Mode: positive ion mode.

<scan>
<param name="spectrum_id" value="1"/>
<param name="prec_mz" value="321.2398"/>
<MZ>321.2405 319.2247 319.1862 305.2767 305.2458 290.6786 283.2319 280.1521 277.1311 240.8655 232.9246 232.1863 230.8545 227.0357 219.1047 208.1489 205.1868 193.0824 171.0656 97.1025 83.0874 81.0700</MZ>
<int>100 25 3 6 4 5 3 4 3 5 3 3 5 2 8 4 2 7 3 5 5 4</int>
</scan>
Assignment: Composition C18H34NaO3+; not identified further. This ion alone may not settle the call. Retention 504 s.

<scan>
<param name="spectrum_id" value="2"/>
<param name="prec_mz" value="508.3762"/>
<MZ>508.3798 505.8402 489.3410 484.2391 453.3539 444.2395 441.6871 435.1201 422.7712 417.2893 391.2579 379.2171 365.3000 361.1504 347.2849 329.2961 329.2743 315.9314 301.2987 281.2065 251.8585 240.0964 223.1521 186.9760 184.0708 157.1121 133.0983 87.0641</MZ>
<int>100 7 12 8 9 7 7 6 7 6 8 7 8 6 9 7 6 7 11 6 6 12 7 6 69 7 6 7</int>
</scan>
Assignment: Tentative composition C26H55NO6P+. Retention 513 s.

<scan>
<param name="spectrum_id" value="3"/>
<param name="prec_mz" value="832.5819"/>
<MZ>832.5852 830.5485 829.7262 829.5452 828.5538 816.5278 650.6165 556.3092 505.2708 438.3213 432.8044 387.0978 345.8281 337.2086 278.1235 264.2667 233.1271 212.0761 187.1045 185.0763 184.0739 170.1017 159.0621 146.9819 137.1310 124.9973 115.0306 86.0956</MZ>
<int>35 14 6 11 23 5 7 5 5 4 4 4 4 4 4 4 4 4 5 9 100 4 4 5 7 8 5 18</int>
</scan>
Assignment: Likely the lipid PC 40:7 (C48H82NO8P, [M+H]+). This scan alone may not settle the call. Retention 516 s.
Peak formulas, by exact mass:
832.5852 C48H83NO8P+ (precursor)
505.2708 C28H42O6P+
438.3213 C25H44NO5+
387.0978 C20H20O6P+
184.0739 C5H15NO4P+
86.0956 C5H12N+

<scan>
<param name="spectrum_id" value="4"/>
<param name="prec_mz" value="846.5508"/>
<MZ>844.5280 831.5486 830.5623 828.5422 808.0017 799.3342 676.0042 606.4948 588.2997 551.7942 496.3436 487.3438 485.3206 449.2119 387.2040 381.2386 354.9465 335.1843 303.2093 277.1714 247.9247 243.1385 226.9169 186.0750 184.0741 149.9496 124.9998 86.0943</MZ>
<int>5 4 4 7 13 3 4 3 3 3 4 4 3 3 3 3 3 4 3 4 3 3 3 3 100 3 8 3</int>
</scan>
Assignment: Likely formula C44H80NO12P ([M+H]+, ion C44H81NO12P+). Retention 531 s.
Peak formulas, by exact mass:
828.5422 C44H79NO11P+ (loss of H2O)
487.3438 C30H47O5+
335.1843 C19H27O5+
184.0741 C5H15NO4P+
124.9998 C2H6O4P+

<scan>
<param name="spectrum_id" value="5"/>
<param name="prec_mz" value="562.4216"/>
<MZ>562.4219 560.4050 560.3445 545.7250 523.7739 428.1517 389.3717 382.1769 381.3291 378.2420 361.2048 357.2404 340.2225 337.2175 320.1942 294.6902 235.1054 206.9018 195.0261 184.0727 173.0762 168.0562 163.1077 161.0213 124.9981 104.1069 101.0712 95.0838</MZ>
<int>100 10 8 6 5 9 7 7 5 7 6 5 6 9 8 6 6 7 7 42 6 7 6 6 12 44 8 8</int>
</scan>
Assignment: A weak lead: LPC O-22:2, C30H60NO6P, [M+H]+. Retention 535 s.

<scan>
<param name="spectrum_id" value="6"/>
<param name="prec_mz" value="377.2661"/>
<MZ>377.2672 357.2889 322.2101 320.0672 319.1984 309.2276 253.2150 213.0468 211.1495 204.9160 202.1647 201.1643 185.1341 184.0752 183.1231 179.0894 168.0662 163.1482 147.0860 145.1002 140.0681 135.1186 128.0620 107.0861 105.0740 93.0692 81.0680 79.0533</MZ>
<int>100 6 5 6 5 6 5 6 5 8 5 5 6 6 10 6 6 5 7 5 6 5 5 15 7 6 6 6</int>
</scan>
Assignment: Fragments with one fitting formula: 168.0662 C8H10NO3+, 163.1482 C12H19+, 107.0861 C8H11+, 93.0692 C7H9+. Formula: undetermined. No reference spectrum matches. Retention 535 s.

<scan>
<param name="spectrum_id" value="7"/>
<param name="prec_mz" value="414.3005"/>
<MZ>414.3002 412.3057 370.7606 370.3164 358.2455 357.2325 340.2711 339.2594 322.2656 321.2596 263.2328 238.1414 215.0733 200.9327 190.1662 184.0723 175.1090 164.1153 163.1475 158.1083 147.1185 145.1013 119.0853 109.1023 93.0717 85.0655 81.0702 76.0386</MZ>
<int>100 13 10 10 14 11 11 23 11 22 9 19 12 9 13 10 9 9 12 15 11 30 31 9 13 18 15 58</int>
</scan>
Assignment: Tentative composition C26H40NO3+. Retention 536 s.

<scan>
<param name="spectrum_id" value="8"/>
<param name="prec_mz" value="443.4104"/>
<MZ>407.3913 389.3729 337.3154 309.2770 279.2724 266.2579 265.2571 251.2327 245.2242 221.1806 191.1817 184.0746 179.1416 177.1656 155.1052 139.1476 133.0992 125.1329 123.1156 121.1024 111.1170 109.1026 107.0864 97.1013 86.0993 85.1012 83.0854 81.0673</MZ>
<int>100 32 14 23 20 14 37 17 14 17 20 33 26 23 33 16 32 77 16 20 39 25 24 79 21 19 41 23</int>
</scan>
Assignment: Fragments with one fitting formula: 139.1476 C10H19+, 125.1329 C9H17+, 111.1170 C8H15+, 107.0864 C8H11+, 97.1013 C7H13+, 85.1012 C6H13+, 83.0854 C6H11+. Formula: undetermined. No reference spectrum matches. Retention 658 s.

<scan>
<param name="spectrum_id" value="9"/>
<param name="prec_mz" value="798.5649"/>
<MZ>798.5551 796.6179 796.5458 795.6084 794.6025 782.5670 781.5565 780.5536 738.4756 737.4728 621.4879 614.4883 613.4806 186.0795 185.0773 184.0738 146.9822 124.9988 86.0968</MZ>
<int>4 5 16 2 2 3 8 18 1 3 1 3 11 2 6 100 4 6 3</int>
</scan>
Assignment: Likely the lipid PC 36:4;O (C44H80NO9P, [M+H]+). Retention 662 s.
Peak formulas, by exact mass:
780.5536 C44H79NO8P+ (loss of H2O)
184.0738 C5H15NO4P+

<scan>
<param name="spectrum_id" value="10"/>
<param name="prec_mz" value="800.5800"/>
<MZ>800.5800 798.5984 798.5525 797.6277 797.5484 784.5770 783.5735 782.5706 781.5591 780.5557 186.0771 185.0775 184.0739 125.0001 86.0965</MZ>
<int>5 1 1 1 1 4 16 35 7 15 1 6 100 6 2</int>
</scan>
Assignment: Likely the lipid PC 36:3;O (C44H82NO9P, [M+H]+). This scan alone may not settle the call. Retention 674 s.
Peak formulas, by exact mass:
800.5800 C44H83NO9P+ (precursor)
782.5706 C44H81NO8P+ (loss of H2O)
184.0739 C5H15NO4P+
125.0001 C2H6O4P+

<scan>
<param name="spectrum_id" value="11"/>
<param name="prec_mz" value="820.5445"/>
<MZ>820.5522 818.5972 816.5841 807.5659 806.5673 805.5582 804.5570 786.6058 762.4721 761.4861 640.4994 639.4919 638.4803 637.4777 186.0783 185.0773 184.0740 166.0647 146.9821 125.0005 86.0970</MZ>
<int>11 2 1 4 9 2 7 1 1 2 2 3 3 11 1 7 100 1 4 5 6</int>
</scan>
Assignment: Tentative composition C44H80NNaO9P+. This ion alone may not settle the call. Retention 684 s.
Peak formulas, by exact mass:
820.5522 C44H80NNaO9P+ (precursor)
637.4777 C41H66O3P+
86.0970 C5H12N+

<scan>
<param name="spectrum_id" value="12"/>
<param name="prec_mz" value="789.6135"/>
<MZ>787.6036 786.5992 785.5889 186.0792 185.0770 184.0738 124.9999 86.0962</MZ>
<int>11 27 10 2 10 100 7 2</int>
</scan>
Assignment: Tentative composition C43H86N2O8P+. Retention 715 s.
Peak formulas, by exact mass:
184.0738 C5H15NO4P+
124.9999 C2H6O4P+

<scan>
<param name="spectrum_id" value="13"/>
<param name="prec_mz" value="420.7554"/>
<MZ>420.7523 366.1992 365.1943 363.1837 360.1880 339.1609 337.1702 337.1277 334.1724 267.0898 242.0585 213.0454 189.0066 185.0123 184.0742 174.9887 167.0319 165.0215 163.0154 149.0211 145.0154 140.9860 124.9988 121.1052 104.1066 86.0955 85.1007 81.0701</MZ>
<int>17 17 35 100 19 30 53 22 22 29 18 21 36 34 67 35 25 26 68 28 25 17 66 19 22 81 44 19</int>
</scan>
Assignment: Fragments with one fitting formula: 104.1066 C5H14NO+, 85.1007 C6H13+, 81.0701 C6H9+. Formula: undetermined. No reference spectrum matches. Retention 724 s.

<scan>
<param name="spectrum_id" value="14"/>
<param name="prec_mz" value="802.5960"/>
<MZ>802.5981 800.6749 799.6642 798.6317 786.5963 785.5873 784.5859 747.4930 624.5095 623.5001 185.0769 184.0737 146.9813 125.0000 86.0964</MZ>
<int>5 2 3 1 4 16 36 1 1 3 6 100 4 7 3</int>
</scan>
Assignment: Likely formula C44H84NO9P ([M+H]+, ion C44H85NO9P+). Class: Glycerophospholipids. Retention 725 s.
Peak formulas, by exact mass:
802.5981 C44H85NO9P+ (precursor)
784.5859 C44H83NO8P+ (loss of H2O)
184.0737 C5H15NO4P+
125.0000 C2H6O4P+

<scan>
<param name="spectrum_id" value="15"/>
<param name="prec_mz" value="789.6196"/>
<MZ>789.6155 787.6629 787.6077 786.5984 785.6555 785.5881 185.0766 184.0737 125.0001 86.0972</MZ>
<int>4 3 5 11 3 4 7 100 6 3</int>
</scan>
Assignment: A weak lead: PC 36:1, C44H86NO8P, [M+H]+. What was isolated is the M+1 isotope of that ion. Retention 791 s.

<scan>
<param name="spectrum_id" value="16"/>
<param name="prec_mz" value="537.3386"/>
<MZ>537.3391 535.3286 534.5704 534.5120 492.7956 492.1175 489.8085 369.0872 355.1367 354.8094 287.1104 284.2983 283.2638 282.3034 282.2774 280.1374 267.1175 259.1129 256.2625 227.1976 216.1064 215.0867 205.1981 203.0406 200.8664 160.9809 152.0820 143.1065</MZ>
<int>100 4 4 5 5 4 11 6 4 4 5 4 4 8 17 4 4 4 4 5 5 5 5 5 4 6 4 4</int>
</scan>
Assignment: Tentative composition C28H50NaO8+. This spectrum alone may not be enough to confirm it. Retention 794 s.

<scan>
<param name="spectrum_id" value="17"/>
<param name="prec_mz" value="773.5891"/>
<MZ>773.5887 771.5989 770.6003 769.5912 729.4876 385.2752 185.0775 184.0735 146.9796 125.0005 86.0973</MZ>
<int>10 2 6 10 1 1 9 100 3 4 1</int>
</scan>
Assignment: Tentative composition C43H83NO8P+. Retention 806 s.

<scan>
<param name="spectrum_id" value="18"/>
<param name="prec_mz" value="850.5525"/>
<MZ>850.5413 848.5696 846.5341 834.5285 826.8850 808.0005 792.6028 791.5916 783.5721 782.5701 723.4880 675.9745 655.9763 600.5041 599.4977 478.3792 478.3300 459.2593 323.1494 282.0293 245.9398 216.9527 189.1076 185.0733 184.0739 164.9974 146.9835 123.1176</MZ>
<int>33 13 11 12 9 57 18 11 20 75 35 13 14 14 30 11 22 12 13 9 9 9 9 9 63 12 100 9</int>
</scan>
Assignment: Fragments with one fitting formula: 123.1176 C9H15+. Formula: undetermined. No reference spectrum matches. Retention 847 s.

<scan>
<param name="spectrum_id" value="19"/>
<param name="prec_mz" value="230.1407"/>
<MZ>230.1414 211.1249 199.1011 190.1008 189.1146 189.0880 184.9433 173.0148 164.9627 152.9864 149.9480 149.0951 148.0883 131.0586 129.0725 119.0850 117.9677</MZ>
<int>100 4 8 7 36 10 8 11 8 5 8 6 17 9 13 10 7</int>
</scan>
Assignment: Tentative composition C12H16N5+. This ion alone may not settle the call. Retention 848 s.

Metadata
Source: Homo sapiens
Acquired on: maXis 4G
Preparation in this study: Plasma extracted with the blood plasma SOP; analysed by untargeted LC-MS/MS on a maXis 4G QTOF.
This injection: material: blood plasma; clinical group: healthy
Project: Nobel twin study blood plasma
